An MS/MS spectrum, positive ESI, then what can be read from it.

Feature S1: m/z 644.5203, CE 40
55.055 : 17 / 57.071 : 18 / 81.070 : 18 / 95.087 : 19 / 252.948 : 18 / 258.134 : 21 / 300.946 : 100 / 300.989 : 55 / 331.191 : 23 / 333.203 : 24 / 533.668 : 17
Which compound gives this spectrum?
Small ions: 95.087 C7H11+, 81.070 C6H9+, 57.071 C4H9+, 55.055 C4H7+. No formula scored well. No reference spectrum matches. Eluted at 675 s.

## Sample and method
Species: Triticum aestivum
Acquired on: Thermo Q Exactive HF-X Orbitrap
Method: positive polarity, C18
Strain: Zhoumai 22
Material: grain
Extract: 80% methanol
This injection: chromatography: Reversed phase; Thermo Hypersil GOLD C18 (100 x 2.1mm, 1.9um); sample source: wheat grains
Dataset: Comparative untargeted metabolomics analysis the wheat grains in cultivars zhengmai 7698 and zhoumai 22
